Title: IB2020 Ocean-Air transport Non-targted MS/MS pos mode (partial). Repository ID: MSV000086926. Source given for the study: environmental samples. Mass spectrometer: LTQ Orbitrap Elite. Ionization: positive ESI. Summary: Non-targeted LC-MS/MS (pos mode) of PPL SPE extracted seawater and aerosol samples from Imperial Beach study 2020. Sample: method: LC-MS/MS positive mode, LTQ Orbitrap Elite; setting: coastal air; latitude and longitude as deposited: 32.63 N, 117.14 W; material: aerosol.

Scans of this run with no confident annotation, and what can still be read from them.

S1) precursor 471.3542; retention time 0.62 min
100.1118 [4] (C6H14N+) | 117.1383 [1] (C6H17N2+) | 209.1646 [6] (C12H21N2O+) | 210.1488 [6] (C12H20NO2+) | 211.1521 [1] | 226.1915 [1] (C12H24N3O+) | 227.1752 [6] (C12H23N2O2+) | 228.1594 [4] (C12H22NO3+) | 228.1783 [1] | 245.1857 [4] (C12H25N2O3+) |
326.2783 [1] | 336.2275 [1] | 337.2108 [3] | 338.2148 [1] | 343.3062 [3] (C18H39N4O2+) | 344.3089 [1] | 355.2224 [2] (C18H31N2O5+) | 435.3322 [3] (C24H43N4O3+) | 436.3361 [1] | 453.3431 [11] (C24H45N4O4+) |
454.3463 [3] | 471.3532 [100] (precursor)
Identity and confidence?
[M+H]+ of C24H46N4O5; a weak lead is NCCCCCCNC(=O)CCCCC(=O)NCCCCCCNC(=O)CCCCC(=O)O or something close to it. Likely class: Fatty Acyls.
Chance of each structure for C24H46N4O5 [M+H]+: NCCCCCCNC(=O)CCCCC(=O)NCCCCCCNC(=O)CCCCC(=O)O, p=0.42 | none of these, p=0.58

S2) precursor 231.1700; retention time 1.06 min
86.0596 [4] (C4H8NO+) | 86.0959 [1] (C5H12N+ from *CCCCCN) | 100.1116 [21] (C6H14N+ from *CCCCCCN) | 114.0543 [1] (C5H8NO2+) | 117.1382 [14] (C6H17N2+ from *NCCCCCCN) | 128.0694 [1] (C6H10NO2+) | 178.0853 [1] | 195.1487 [22] (C11H19N2O+) | 196.1324 [4] (C11H18NO2+) | 210.9202 [1] |
213.1593 [11] (C11H21N2O2+) | 214.1066 [1] | 214.1433 [5] (C11H20NO3+) | 231.1696 [100] (precursor)
Annotation?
Likely 5-(6-aminohexylamino)-5-oxopentanoic acid, NCCCCCCNC(=O)CCCC(=O)O (C11H22N2O3, [M+H]+). Likely class: Fatty Acyls.
Chance of each structure for C11H22N2O3 [M+H]+: 5-(6-aminohexylamino)-5-oxopentanoic acid, NCCCCCCNC(=O)CCCC(=O)O, p=0.71 | none of these, p=0.29

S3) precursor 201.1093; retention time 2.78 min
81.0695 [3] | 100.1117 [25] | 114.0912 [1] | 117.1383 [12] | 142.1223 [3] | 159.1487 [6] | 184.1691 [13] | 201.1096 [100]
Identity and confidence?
Ion formula C8H18NaO4+; adduct and structure open. Another ion of the same compound would help confirm this.

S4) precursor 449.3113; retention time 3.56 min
96.0804 [13] (C6H10N+) | 97.0837 [1] | 205.1333 [3] (C12H17N2O+) | 206.1174 [1] (C12H16NO2+) | 209.1646 [6] (C12H21N2O+) | 210.1487 [1] (C12H20NO2+) | 210.1678 [1] | 226.1911 [1] (C12H24N3O+) | 228.1593 [1] (C12H22NO3+) | 245.1857 [1] (C12H25N2O3+) |
336.2276 [6] (C18H30N3O3+) | 337.2344 [1] | 354.2380 [2] (C18H32N3O4+) | 431.3014 [1] (C24H39N4O3+) | 449.3114 [100] (precursor)
Identity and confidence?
Tentative composition C24H41N4O4+.

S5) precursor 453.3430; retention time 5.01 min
100.1117 [2] (C6H14N+) | 209.1645 [10] (C12H21N2O+) | 210.1485 [11] (C12H20NO2+) | 226.1910 [6] (C12H24N3O+) | 326.2797 [4] (C18H36N3O2+) | 336.2274 [12] (C18H30N3O3+) | 435.3318 [45] (C24H43N4O3+) | 453.3427 [100] (precursor)
Which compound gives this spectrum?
[M+H]+ of C24H44N4O4; best candidate, uncertain: O=C1CCCCC(=O)NCCCCCCNC(=O)CCCCC(=O)NCCCCCCN1. Likely class: Lactams.
Chance of each structure for C24H44N4O4 [M+H]+: O=C1CCCCC(=O)NCCCCCCNC(=O)CCCCC(=O)NCCCCCCN1, p=0.64 | O=C1CCCCCNC(=O)CCCCCNC(=O)CCCCCNC(=O)CCCCCN1, p=0.08 | none of these, p=0.28

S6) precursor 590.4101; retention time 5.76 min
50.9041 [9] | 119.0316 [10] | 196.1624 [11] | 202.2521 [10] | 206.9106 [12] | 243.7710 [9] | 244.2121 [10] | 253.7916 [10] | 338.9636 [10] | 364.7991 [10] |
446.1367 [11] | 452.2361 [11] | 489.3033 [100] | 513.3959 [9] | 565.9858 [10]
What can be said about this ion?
Ion formula C27H60NO12+; adduct and structure open. A better scan would help confirm this.

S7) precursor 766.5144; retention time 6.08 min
59.0499 [7] (C3H7O+) | 64.9504 [4] | 87.0443 [10] (C4H7O2+) | 89.0593 [100] (C4H9O2+) | 101.0598 [11] (C5H9O2+) | 103.0750 [18] (C5H11O2+) | 107.0702 [7] (C4H11O3+) | 114.0162 [5] | 133.0855 [78] (C6H13O3+) | 147.1011 [25] (C7H15O3+) |
177.1120 [18] (C8H17O4+) | 191.1278 [5] (C9H19O4+) | 215.9346 [4] | 220.9647 [5] | 266.9506 [4] | 317.0573 [4] | 342.3554 [5] | 363.3205 [4] | 365.6738 [5] | 402.0215 [4] |
414.9922 [4] | 439.8259 [5] | 517.0543 [5] | 566.5979 [5] | 575.3682 [4] | 642.1268 [4]
What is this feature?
C35H76NO16+; most likely C35H72O16 as [M+NH4]+. No structure assigned. Likely class: Organooxygen compounds.

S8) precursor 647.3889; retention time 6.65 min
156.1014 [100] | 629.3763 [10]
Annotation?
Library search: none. Formula candidates: C35H55N2O9+ 0.65. Top candidate: [M+H]+ of C35H54N2O9. Under C35H55N2O9+: fragments: 629.3763 C35H53N2O8+, 156.1014 C8H14NO2+.

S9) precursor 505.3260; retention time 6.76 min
389.2795 [7] (C23H37N2O3+) | 447.2923 [8] | 469.3049 [16] (C28H41N2O4+) | 470.3077 [4] | 487.3154 [100] (C28H43N2O5+) | 488.3188 [27]
What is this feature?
C28H45N2O6+; most likely C28H44N2O6 as [M+H]+. No structure assigned.

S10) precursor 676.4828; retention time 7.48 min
59.0496 [14] (C3H7O+) | 87.0436 [8] (C4H7O2+) | 89.0593 [100] (C4H9O2+) | 103.0751 [4] (C5H11O2+) | 107.0697 [9] (C4H11O3+) | 117.0907 [18] (C6H13O2+) | 131.0700 [6] (C6H11O3+) | 133.0855 [52] (C6H13O3+) | 147.1001 [5] | 177.1116 [44] (C8H17O4+) |
186.1107 [5] | 199.1327 [15] (C11H19O3+) | 235.1518 [4]
Annotation?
[M+NH4]+ of C32H66O13; best candidate, uncertain: CCCCCCCCOCCOCCOCCOCCOCCOCCOCCOCCOCCOCCOCCOCCO. Likely class: Organooxygen compounds.
Chance of each structure for C32H66O13 [M+NH4]+: CCCCCCCCOCCOCCOCCOCCOCCOCCOCCOCCOCCOCCOCCOCCO, p=0.66 | none of these, p=0.34

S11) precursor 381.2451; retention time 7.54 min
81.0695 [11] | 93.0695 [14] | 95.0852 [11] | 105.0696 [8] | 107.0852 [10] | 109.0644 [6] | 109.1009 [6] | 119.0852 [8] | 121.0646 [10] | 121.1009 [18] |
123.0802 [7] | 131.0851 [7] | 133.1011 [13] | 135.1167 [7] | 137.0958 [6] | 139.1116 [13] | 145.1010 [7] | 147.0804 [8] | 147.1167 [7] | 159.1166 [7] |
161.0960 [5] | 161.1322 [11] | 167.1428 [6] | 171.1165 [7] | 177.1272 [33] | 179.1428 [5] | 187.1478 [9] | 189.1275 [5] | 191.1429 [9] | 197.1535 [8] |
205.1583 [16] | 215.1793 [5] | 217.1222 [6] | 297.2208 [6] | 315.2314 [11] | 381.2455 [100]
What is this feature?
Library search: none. Formula candidates: C22H37O3S+ 0.57. Under C22H37O3S+: fragment formulas: 315.2314 C21H31O2+, 297.2208 C21H29O+, 217.1222 C14H17O2+, 215.1793 C16H23+, 205.1583 C14H21O+, 197.1535 C12H21O2+, 191.1429 C13H19O+, 189.1275 C13H17O+, 187.1478 C14H19+, 179.1428 C12H19O+, 177.1272 C12H17O+, 171.1165 C13H15+, 167.1428 C11H19O+, 161.1322 C12H17+, 161.0960 C11H13O+, 159.1166 C12H15+, 147.1167 C11H15+, 147.0804 C10H11O+, 145.1010 C11H13+, 139.1116 C9H15O+, 137.0958 C9H13O+, 135.1167 C10H15+, 133.1011 C10H13+, 131.0851 C10H11+, 123.0802 C8H11O+, 121.1009 C9H13+, 121.0646 C8H9O+, 119.0852 C9H11+, 109.1009 C8H13+, 109.0644 C7H9O+, 107.0852 C8H11+, 105.0696 C8H9+, 95.0852 C7H11+, 93.0695 C7H9+, 81.0695 C6H9+.

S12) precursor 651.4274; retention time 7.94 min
70.0293 [5] | 89.0600 [1] (C4H9O2+) | 95.0856 [1] (C7H11+) | 109.1013 [1] (C8H13+) | 111.0802 [2] (C7H11O+) | 119.0856 [1] (C9H11+) | 121.1008 [3] (C9H13+) | 125.0957 [1] (C8H13O+) | 133.0851 [1] (C6H13O3+) | 133.1004 [2] (C10H13+) |
135.0804 [1] (C9H11O+) | 135.1166 [1] (C10H15+) | 137.0959 [2] (C9H13O+) | 149.0959 [1] (C10H13O+) | 151.1120 [1] (C10H15O+) | 155.1062 [3] (C9H15O2+) | 161.0958 [1] (C11H13O+) | 167.1064 [2] (C10H15O2+) | 175.1482 [3] (C13H19+) | 179.1071 [1] (C11H15O2+) |
185.1178 [1] | 193.1227 [1] (C12H17O2+) | 193.1585 [1] (C13H21O+) | 197.1176 [1] (C11H17O3+) | 201.1282 [1] | 211.1322 [2] (C12H19O3+) | 211.1684 [2] (C13H23O2+) | 221.1173 [1] (C13H17O3+) | 257.1365 [2] | 280.1897 [2] |
298.2014 [1] | 299.2011 [1] | 614.3992 [1] | 632.4137 [4] | 633.4213 [2] | 651.4281 [100] (precursor)
Which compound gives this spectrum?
C31H64NaO12+; most likely C31H64O12 as [M+Na]+. No structure assigned. Another ion of the same compound would help confirm this.

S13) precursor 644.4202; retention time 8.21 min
59.0468 [5] | 59.0498 [19] (C3H7O+) | 103.0753 [9] (C5H11O2+) | 117.0907 [10] (C6H13O2+) | 131.0700 [100] (C6H11O3+) | 141.1021 [4] | 626.4493 [7]
Identity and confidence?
Tentative composition C30H62NO13+.

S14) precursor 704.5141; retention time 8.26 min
59.0470 [25] | 59.0499 [71] (C3H7O+) | 61.9249 [5] | 73.0651 [6] (C4H9O+) | 76.9135 [5] | 83.0856 [6] (C6H11+) | 87.0442 [13] (C4H7O2+) | 89.0594 [50] (C4H9O2+) | 95.0987 [5] | 97.1013 [6] (C7H13+) |
99.0807 [11] (C6H11O+) | 101.0595 [22] (C5H9O2+) | 101.0963 [8] (C6H13O+) | 103.0750 [100] (C5H11O2+) | 115.0750 [28] (C6H11O2+) | 117.0547 [12] (C5H9O3+) | 117.0907 [84] (C6H13O2+) | 121.0622 [5] | 131.0153 [5] | 131.0706 [15] (C6H11O3+) |
133.0857 [31] (C6H13O3+) | 135.0429 [5] (C8H7O2+) | 147.1017 [10] (C7H15O3+) | 161.1171 [32] (C8H17O3+) | 161.9665 [5] (C3NO7+) | 166.9583 [6] | 175.1329 [12] (C9H19O3+) | 219.1595 [6] (C11H23O4+) | 313.2006 [8] (C17H29O5+) | 372.6967 [6] |
473.9870 [8] | 552.6944 [5] | 632.2640 [6]
Best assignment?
Tentative composition C34H74NO13+. Likely class: Organooxygen compounds.

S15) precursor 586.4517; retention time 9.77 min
57.0705 [7] (C4H9+) | 71.0853 [19] (C5H11+) | 73.0649 [6] (C4H9O+) | 85.1008 [25] (C6H13+) | 87.0440 [5] (C4H7O2+) | 89.0594 [100] (C4H9O2+) | 99.1167 [5] (C7H15+) | 107.0698 [11] (C4H11O3+) | 117.0909 [7] (C6H13O2+) | 131.0701 [4] (C6H11O3+) |
133.0857 [97] (C6H13O3+) | 177.1121 [24] (C8H17O4+)
Annotation?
[M+NH4]+ of C29H60O10; a weak lead is CCCCCCCCCCCOCCOCCOCCOCCOCCOCCOCCOCCOCCO or something close to it. Likely class: Organooxygen compounds.
Chance of each structure for C29H60O10 [M+NH4]+: CCCCCCCCCCCOCCOCCOCCOCCOCCOCCOCCOCCOCCO, p=0.60 | none of these, p=0.40

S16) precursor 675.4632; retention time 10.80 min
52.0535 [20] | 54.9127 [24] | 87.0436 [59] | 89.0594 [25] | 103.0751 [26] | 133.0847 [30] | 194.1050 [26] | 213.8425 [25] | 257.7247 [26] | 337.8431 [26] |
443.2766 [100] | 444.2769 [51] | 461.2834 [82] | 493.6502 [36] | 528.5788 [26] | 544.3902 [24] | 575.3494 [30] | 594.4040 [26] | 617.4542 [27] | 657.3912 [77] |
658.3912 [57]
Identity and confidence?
Ion formula C34H68NaO11+; adduct and structure open. Another ion of the same compound would help confirm this.
